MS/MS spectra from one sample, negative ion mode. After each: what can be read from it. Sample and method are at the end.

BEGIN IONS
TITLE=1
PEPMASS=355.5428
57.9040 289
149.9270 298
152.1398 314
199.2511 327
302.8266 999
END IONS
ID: Likely inorganic or metal-containing ion. Confidence 0.65. RT = 715 s Collision energy 30.

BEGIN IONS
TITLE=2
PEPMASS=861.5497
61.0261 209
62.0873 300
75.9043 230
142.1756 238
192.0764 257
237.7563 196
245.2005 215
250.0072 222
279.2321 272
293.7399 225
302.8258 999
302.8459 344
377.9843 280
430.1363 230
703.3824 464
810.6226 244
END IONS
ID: Ion formula probably C45H82O13P-. Much of the strong signal is not assigned to this ion. RT = 718 s Collision energy 30.

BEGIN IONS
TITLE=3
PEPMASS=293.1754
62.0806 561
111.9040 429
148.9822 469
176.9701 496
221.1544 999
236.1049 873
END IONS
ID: Ion formula probably C17H25O4-. Much of the strong signal is not assigned to this ion. RT = 719 s Collision energy 30.

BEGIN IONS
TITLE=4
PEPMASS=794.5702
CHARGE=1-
62.0885 96
118.0727 106
276.8620 93
281.2487 417 C18H33O2-
294.8830 111
302.8343 462
305.2487 999 C20H33O2-
384.9292 92
540.7931 95
542.8294 87
559.2139 89
632.5608 97 C40H74NO4- (C5H7O4P lost)
664.3698 103
703.0942 134
END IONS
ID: Ion C45H81NO8P-, likely [M-H]- of C45H82NO8P; structure open. Class: Glycerophospholipids. Confidence 0.71. RT = 722 s Collision energy 30.

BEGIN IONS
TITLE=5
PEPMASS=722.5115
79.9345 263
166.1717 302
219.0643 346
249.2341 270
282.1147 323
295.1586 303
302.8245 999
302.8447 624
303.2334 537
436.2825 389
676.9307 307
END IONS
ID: Ion formula probably C41H73NO7P-. A better scan would help confirm this. RT = 722 s Collision energy 30.

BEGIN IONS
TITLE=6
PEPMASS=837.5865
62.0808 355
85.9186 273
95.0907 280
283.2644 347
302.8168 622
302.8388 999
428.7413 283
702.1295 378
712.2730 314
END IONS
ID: Ion formula probably C44H86O12P-. Much of the strong signal is not assigned to this ion. The spectrum may be mixed. RT = 722 s Collision energy 30.

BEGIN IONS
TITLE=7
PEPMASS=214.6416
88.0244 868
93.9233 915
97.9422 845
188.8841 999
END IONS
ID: Likely inorganic or metal-containing ion. Confidence 0.65. The spectrum may be mixed. RT = 723 s Collision energy 30.

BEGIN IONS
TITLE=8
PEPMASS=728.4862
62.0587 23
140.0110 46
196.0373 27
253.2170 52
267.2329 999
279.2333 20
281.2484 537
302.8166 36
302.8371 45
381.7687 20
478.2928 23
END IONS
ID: Formula candidates: C39H71NO9P-, score 0.73. The first would be C39H72NO9P as [M-H]-. Under C39H71NO9P-: main product ions: 281.2484 C18H33O2-, 267.2329 C17H31O2-, 253.2170 C16H29O2-, 140.0110 C2H7NO4P-. The spectrum may be mixed. RT = 724 s Collision energy 30.

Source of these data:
Acquired on: Thermo Q Exactive HF-X Orbitrap
Study design: Hep3B liver cells expressing wild type or I148M mutant PNPLA3 were grown with or without oleic acid to study effects on the cellular lipidome. The design crosses genotype with oleic acid supplementation, with three biological replicates and technical injections each.
Run type: pooled QC
Method: data-dependent MS2, negative mode
Run details: chromatography: Reversed phase; Thermo Accucore C30 (150 x 2.1mm,2.6um); material: Hep3B Cells
Study: Hep3B PNPLA3 wild type and PNPLA3(I148M) lipidomics
